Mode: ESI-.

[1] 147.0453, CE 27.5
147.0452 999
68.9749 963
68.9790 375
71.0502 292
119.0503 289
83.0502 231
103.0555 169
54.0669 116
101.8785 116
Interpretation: Composition C9H7O2-; not identified further.

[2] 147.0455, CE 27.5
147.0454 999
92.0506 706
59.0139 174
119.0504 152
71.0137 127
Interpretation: Tentative composition C9H7O2-.

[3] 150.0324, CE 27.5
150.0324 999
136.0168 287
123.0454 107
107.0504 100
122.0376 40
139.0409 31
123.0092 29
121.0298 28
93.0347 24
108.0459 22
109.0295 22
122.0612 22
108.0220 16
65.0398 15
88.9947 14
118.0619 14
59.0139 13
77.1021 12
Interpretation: Losses from the precursor: CO to 122.0376. Small ions: 109.0295 C6H5O2-, 93.0347 C6H5O-.

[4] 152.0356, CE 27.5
152.0355 999 precursor
122.0376 328
109.0296 290 C6H5O2- (loss of HNCO)
107.0378 65 C6H5NO-•
108.0220 31
69.8819 29
108.0456 24 C6H6NO- (loss of CO2)
78.0349 18 C5H4N- (loss of C2H2O3)
81.0347 16 C5H5O- (loss of C2HNO2)
137.0198 15
110.0011 14
65.0032 11
121.0300 9
83.0138 8
123.0414 8
124.0405 8
125.0250 7
136.0161 6
Interpretation: Composition C7H6NO3-; not identified further.

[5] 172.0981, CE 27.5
130.0875 999 C6H12NO2- (loss of C2H2O)
172.0981 133 precursor
128.1083 71 C7H14NO- (loss of CO2)
93.0346 46 C6H5O- (loss of C2H9NO2)
131.0910 32
73.0295 22
58.0298 21
111.0452 11
Interpretation: Tentatively N-acetyl-l-leucine, CC(=O)NC(CC(C)C)C(=O)O or a related isomer (C8H15NO3, [M-H]-). Class: Carboxylic acids and derivatives.
Ranked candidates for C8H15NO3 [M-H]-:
- N-acetyl-l-leucine, CC(=O)NC(CC(C)C)C(=O)O: 0.52
- N-Acetyl-allo-isoleucine, CCC(C)C(NC(C)=O)C(=O)O: 0.19
- something else: 0.29

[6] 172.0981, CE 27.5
130.0875 999 C6H12NO2- (loss of C2H2O)
172.0981 91 precursor
131.0911 35
128.1083 25
58.0298 12
93.0347 11
Interpretation: Tentatively N-acetyl-l-leucine, CC(=O)NC(CC(C)C)C(=O)O or a related isomer (C8H15NO3, [M-H]-). Class: Carboxylic acids and derivatives.
Ranked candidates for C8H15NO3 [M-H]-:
- N-acetyl-l-leucine, CC(=O)NC(CC(C)C)C(=O)O: 0.52
- N-Acetyl-allo-isoleucine, CCC(C)C(NC(C)=O)C(=O)O: 0.19
- something else: 0.29

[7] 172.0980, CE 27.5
130.0875 999 C6H12NO2- (loss of C2H2O)
172.0981 110 precursor
93.0349 42 C6H5O- (loss of C2H9NO2)
131.0910 35
128.1084 22
73.0294 19
58.0296 15
111.0450 14
83.0503 10
Interpretation: Tentatively N-acetyl-l-leucine, CC(=O)NC(CC(C)C)C(=O)O or a related isomer (C8H15NO3, [M-H]-). Class: Carboxylic acids and derivatives.
Ranked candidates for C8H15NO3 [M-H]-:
- N-acetyl-l-leucine, CC(=O)NC(CC(C)C)C(=O)O: 0.52
- N-Acetyl-allo-isoleucine, CCC(C)C(NC(C)=O)C(=O)O: 0.19
- something else: 0.29

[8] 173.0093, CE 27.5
93.0347 999
71.0139 919 C3H3O2-
142.9987 618 C5H3O5- (loss of CH2O)
73.0295 583 C3H5O2- (loss of C3O4)
111.0089 553 C5H3O3- (loss of CH2O3)
99.0090 395 C4H3O3- (loss of C2H2O3)
112.9882 318 C4HO4- (loss of C2H4O2)
111.0453 295
124.9881 253
83.0503 216
137.0245 193
99.0452 144
85.0296 143 C4H5O2- (loss of C2O4)
173.0088 93 precursor
83.0140 77 C4H3O2- (loss of C2H2O4)
81.0346 74
59.0139 73 C2H3O2-
55.0189 72 C3H3O-
155.0353 67
57.0343 66 C3H5O-
72.9931 58 C2HO3-
129.0195 55 C5H5O4- (loss of CO2)
154.9990 46
67.0188 42 C4H3O-
87.0088 40 C3H3O3- (loss of C3H2O3)
143.0350 39
96.9932 38
65.0395 37
58.0059 35
68.9982 29
101.0246 29
115.0038 28
72.0171 27
69.0345 26
109.0295 26
71.0503 24
Interpretation: Composition C6H5O6-; not identified further.

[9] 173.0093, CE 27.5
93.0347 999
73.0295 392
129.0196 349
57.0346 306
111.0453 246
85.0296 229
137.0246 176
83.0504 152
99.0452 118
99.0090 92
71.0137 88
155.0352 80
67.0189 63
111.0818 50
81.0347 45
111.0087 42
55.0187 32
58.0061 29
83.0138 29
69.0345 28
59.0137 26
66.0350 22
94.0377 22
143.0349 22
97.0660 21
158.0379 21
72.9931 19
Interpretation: Composition C6H5O6-; not identified further.

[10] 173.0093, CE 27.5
93.0347 999
57.0345 596 C3H5O-
129.0197 515 C5H5O4- (loss of CO2)
73.0296 345 C3H5O2- (loss of C3O4)
111.0454 258
85.0297 241 C4H5O2- (loss of C2O4)
99.0453 165
137.0244 133
83.0504 129
99.0090 112 C4H3O3- (loss of C2H2O3)
71.0139 81 C3H3O2-
111.0091 64 C5H3O3- (loss of CH2O3)
155.0356 64
83.0141 61 C4H3O2- (loss of C2H2O4)
81.0347 58
101.0247 57 C4H5O3- (loss of C2O3)
67.0188 43 C4H3O-
55.0187 42 C3H3O-
76.9604 31
Interpretation: Tentative composition C6H5O6-. The call may need more than this one scan.
Ranked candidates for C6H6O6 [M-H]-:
- Dehydroascorbic acid, O=C1OC(C(O)CO)C(=O)C1=O: 0.28
- 2-hydroxy-2-(hydroxymethyl)-1,3-dioxepine-4,7-dione, O=C1C=CC(=O)OC(O)(CO)O1: 0.03
- something else: 0.69

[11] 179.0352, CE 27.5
135.0454 999 C8H7O2- (loss of CO2)
179.0353 136 precursor
134.0376 68
136.0486 44
107.0504 20
Interpretation: [M-H]- of C9H8O4, probably Caffeic acid, O=C(O)C=Cc1ccc(O)c(O)c1. Class: Cinnamic acids and derivatives.
Ranked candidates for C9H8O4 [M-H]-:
- Caffeic acid, O=C(O)C=Cc1ccc(O)c(O)c1: 0.87
- something else: 0.13

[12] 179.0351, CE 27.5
135.0454 999 C8H7O2- (loss of CO2)
179.0351 143 precursor
134.0376 67
136.0487 42
107.0505 15
Interpretation: [M-H]- of C9H8O4, probably Caffeic acid, O=C(O)C=Cc1ccc(O)c(O)c1. Class: Cinnamic acids and derivatives.
Ranked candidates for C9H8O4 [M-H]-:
- Caffeic acid, O=C(O)C=Cc1ccc(O)c(O)c1: 0.87
- something else: 0.13

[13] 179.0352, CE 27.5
135.0453 999 C8H7O2- (loss of CO2)
179.0351 126 precursor
134.0376 79
136.0488 44
107.0504 19
87.0090 11
Interpretation: [M-H]- of C9H8O4, probably Caffeic acid, O=C(O)C=Cc1ccc(O)c(O)c1. Class: Cinnamic acids and derivatives.
Ranked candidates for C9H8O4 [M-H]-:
- Caffeic acid, O=C(O)C=Cc1ccc(O)c(O)c1: 0.87
- something else: 0.13

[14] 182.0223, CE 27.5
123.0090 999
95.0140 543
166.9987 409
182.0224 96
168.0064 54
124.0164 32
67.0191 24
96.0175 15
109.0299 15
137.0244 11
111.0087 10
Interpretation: Ranked ion formulas (unconfirmed): C4H9NO5P- (score 0.58, explains 84%). Top candidate: [M-H]- of C4H10NO5P.

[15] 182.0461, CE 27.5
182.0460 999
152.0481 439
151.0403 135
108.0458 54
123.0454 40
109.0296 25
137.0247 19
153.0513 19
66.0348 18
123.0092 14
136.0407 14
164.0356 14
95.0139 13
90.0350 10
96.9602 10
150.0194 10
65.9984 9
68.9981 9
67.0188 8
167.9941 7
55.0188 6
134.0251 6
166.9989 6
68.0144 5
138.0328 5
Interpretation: Ion C8H8NO4-, likely [M-H]- of C8H9NO4; structure open.

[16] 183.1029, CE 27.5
183.1030 999 precursor
168.0067 463
124.0168 337
167.9939 317
85.0661 307 C5H9O- (loss of C5H6O2)
69.0345 206 C4H5O-
139.1130 191 C9H15O- (loss of CO2)
165.0920 191 C10H13O2- (loss of H2O)
140.0116 188
71.0500 169 C4H7O-
97.0297 158 C5H5O2- (loss of C5H10O)
57.0345 143 C3H5O-
111.0088 134 C5H3O3- (loss of C5H12)
139.0034 127
95.0144 124 C5H3O2- (loss of C5H12O)
112.0408 114
123.0824 108 C8H11O- (loss of C2H4O2)
153.0918 94 C9H13O2- (loss of CH2O)
67.0190 93 C4H3O-
83.0503 90 C5H7O-
122.0254 80
Interpretation: Composition C10H15O3-; not identified further.

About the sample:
Species named by the depositors: Persicaria chinensis
Instrument: Q Exactive
Study: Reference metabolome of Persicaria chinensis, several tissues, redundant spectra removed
